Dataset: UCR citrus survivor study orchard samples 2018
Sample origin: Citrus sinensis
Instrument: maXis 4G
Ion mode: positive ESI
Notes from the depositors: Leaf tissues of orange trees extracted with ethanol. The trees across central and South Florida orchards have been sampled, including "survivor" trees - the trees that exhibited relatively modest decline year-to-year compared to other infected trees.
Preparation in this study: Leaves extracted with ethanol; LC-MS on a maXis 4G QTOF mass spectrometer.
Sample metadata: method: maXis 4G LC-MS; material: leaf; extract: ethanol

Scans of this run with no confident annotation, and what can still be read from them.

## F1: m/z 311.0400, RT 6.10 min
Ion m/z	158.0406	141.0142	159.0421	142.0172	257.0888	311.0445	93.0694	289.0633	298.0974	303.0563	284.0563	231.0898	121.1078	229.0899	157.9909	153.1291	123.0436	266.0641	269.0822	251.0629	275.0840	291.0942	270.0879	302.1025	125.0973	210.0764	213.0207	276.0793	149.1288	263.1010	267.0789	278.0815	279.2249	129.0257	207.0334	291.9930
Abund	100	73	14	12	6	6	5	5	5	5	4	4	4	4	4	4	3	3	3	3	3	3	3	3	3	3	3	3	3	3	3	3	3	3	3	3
assignment	-	-	-	-	-	-	C7H9+	-	-	-	-	-	-	-	-	-	-	-	-	-	-	-	-	-	-	-	-	-	-	-	-	-	-	-	-	-
Annotation?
Likely Diflubenzuron, O=C(NC(=O)c1c(F)cccc1F)Nc1ccc(Cl)cc1 (C14H9ClF2N2O2, [M+H]+). Class: Benzene and substituted derivatives. Confidence 0.87.
Ranked candidates for C14H9ClF2N2O2 [M+H]+: Diflubenzuron, O=C(NC(=O)c1c(F)cccc1F)Nc1ccc(Cl)cc1 0.87; other 0.13

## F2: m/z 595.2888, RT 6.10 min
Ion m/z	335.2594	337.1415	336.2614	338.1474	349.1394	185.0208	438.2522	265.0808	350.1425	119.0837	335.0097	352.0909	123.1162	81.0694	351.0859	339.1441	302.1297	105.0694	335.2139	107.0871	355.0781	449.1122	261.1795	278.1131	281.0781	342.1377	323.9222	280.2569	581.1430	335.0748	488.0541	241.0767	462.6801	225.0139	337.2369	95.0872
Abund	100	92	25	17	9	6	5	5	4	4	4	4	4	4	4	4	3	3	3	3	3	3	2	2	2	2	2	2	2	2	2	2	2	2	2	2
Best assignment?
Best ion formula, uncertain: C27H48O12P+. This scan alone may not settle the call.

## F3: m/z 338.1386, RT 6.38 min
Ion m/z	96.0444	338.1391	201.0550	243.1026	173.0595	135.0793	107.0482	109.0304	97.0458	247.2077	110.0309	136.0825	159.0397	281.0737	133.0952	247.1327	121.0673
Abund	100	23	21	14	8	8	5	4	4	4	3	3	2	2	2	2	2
assignment	C5H6NO+	C20H20NO4+ precursor	C12H9O3+	-	C11H9O2+	-	C7H7O+	-	-	-	-	-	-	-	-	-	-
What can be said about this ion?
Best ion formula, uncertain: C20H20NO4+. This scan alone may not settle the call. Confidence 0.74.

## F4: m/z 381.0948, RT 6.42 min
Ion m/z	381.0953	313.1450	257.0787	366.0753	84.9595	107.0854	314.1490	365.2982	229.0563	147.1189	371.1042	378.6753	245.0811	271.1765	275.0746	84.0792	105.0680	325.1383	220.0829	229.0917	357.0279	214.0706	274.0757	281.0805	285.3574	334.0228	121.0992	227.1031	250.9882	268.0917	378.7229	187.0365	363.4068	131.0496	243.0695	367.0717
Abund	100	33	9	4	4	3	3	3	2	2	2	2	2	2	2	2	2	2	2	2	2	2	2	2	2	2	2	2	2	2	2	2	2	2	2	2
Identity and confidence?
Best ion formula, uncertain: C19H18NaO7+.

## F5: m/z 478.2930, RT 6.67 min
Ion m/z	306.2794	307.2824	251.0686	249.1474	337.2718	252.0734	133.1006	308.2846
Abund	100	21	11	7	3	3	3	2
assignment	C20H36NO+	-	C9H16O6P+	C15H21O3+	-	-	-	-
Which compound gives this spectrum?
[M+H]+ of C23H44NO7P; a weak lead is GP-NAE 18:2, CCCCCC=CCC=CCCCCCCCC(=O)NCCOP(=O)(O)OCC(O)CO or something close to it. Class: Glycerophospholipids. Confidence 0.52.
Ranked candidates for C23H44NO7P [M+H]+: GP-NAE 18:2, CCCCCC=CCC=CCCCCCCCC(=O)NCCOP(=O)(O)OCC(O)CO 0.52; other 0.48

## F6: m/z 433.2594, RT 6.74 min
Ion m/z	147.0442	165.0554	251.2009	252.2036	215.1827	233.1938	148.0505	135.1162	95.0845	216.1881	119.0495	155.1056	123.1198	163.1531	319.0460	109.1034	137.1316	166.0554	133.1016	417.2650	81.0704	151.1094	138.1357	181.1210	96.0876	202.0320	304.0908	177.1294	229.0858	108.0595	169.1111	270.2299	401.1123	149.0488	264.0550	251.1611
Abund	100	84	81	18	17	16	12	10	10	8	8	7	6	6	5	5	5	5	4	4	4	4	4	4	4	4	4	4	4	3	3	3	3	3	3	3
assignment	C9H7O2+	C9H9O3+	C16H27O2+	-	-	-	-	C10H15+	C7H11+	-	C8H7O+	C9H15O2+	-	-	-	-	C10H17+	-	C10H13+	-	C6H9+	-	-	-	-	-	-	-	-	-	-	-	-	-	-	-
Which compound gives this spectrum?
Best ion formula, uncertain: C25H37O6+. Another ion of the same compound would help confirm this. Confidence 0.71.

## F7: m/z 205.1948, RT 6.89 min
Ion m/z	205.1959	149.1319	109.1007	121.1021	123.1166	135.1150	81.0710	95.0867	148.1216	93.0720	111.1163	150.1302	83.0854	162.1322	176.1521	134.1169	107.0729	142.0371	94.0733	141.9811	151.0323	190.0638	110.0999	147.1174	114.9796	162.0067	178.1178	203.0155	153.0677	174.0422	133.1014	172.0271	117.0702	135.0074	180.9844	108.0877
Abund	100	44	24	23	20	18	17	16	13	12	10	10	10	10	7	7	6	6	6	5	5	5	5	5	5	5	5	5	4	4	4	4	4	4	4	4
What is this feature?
Composition C15H25+; not identified further.

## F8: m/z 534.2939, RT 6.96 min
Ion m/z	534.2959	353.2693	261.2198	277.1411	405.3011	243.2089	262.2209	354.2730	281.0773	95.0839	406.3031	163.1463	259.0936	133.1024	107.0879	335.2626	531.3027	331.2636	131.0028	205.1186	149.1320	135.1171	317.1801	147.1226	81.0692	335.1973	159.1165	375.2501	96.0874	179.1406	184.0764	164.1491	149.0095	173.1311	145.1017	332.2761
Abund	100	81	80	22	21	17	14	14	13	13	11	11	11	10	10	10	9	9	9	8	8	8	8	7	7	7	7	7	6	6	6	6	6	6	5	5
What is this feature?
Best ion formula, uncertain: C29H39F3N3O3+.

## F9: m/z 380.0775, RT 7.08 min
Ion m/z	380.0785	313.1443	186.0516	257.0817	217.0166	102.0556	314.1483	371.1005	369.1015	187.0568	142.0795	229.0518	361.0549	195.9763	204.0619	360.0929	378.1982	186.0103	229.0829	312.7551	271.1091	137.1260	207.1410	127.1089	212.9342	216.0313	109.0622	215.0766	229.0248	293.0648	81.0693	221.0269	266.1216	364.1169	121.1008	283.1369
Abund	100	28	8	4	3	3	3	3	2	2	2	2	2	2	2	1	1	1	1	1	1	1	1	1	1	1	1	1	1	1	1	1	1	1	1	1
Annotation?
Composition C18H16ClN3NaO3+; not identified further. Another ion of the same compound would help confirm this.

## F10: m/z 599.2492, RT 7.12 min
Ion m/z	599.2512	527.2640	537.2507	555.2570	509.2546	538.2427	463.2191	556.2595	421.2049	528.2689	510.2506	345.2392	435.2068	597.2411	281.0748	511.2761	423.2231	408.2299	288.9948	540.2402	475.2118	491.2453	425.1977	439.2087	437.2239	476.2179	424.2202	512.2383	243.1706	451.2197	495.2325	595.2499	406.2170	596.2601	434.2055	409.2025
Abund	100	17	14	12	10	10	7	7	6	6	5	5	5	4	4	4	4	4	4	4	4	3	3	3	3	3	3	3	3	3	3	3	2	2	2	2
assignment	C33H35N4O7+ precursor	C31H35N4O4+ (loss of C2O3)	C32H33N4O4+ (loss of CH2O3)	-	C31H33N4O3+ (loss of C2H2O4)	-	-	-	C29H27NO2+•	-	C32H34N2O4+•	-	C29H27N2O2+	-	-	-	-	-	-	-	-	C31H31N4O2+	C26H25N4O2+	C24H29N3O5+•	C29H29N2O2+	C27H30N3O5+	-	-	C12H23N2O3+	-	-	-	C29H28NO+	-	C25H28N3O4+	-
Best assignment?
Best ion formula, uncertain: C33H35N4O7+. This scan alone may not settle the call. Confidence 0.81.

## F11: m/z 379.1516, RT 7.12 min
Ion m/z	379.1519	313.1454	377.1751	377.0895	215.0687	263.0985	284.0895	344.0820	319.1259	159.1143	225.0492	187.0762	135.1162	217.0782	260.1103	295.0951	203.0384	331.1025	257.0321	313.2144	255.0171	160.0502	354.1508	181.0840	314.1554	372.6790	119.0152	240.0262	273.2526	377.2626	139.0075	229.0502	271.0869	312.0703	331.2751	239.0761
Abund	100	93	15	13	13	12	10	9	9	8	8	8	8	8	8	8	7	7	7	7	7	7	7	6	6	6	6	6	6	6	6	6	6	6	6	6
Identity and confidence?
Best ion formula, uncertain: C21H24NaO5+.

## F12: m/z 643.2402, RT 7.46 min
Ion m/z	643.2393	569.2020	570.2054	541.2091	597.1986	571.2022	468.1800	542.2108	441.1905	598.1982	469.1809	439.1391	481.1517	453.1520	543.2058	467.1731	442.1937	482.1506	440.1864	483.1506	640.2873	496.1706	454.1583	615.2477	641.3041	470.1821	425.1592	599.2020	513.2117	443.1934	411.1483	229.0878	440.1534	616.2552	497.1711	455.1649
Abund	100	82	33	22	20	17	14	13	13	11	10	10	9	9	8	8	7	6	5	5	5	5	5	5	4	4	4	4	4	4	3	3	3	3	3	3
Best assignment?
Precursor loses C2H6O to 597.1986. No formula scored well. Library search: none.

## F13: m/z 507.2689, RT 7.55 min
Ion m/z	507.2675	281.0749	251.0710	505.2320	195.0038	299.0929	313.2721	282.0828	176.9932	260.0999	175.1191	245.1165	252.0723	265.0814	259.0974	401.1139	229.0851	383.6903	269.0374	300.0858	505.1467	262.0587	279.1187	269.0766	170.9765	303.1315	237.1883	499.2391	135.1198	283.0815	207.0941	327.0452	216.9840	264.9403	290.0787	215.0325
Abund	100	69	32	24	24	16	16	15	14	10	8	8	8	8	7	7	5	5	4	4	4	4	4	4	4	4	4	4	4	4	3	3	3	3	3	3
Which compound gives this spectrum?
Composition C22H45NaO9P+; not identified further. Another ion of the same compound would help confirm this.

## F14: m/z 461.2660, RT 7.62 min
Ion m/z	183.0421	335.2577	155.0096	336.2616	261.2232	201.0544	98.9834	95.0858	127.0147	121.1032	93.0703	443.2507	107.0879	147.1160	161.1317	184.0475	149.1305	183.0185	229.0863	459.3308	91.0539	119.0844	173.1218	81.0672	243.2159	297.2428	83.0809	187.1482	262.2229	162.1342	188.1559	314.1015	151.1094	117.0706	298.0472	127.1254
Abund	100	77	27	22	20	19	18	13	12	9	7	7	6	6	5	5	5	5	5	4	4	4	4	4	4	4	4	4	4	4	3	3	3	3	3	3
assignment	C5H12O5P+	C21H35O3+	C3H8O5P+	-	-	C12H9O3+	H4O4P+	C7H11+	C2H8O4P+	-	C7H9+	-	-	C11H15+	C12H17+	-	-	-	C14H13O3+	-	C7H7+	-	-	-	-	-	-	-	-	-	-	-	-	-	-	-
What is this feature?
[M+H]+ of C23H41O7P; a weak lead is CCC=CCC=CCC=CCCCCCCCC(=O)OCC(O)COP(=O)(O)OCC or something close to it. Class: Glycerophospholipids. Confidence 0.53.
Ranked candidates for C23H41O7P [M+H]+: CCC=CCC=CCC=CCCCCCCCC(=O)OCC(O)COP(=O)(O)OCC 0.53; CCC=CCC=CCC=CCCCCCCCC(=O)OC(CO)COP(=O)(O)OCC (in silico) 0.03; other 0.44

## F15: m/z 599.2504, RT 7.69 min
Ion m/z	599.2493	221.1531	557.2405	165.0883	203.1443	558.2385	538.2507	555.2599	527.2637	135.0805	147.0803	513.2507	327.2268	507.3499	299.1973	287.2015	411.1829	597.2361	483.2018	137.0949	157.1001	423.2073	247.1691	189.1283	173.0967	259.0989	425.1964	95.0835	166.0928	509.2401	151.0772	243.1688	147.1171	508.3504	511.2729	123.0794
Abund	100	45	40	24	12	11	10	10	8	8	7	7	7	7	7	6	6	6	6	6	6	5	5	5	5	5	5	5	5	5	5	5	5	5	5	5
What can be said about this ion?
Precursor loses C2H2O to 557.2405, CO2 to 555.2599, C3H2O3 to 513.2507. Low-mass fragments fit 147.1171 C11H15+, 135.0805 C9H11O+. No formula scored well. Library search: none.

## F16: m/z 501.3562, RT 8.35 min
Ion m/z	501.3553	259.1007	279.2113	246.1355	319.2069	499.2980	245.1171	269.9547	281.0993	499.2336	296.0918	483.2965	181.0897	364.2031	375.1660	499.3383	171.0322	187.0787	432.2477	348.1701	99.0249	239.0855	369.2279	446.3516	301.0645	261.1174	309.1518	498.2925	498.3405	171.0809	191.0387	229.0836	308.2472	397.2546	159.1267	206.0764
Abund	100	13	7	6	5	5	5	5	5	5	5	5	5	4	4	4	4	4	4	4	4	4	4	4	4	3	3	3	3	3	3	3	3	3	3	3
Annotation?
Best ion formula, uncertain: C31H49O5+. This scan alone may not settle the call.
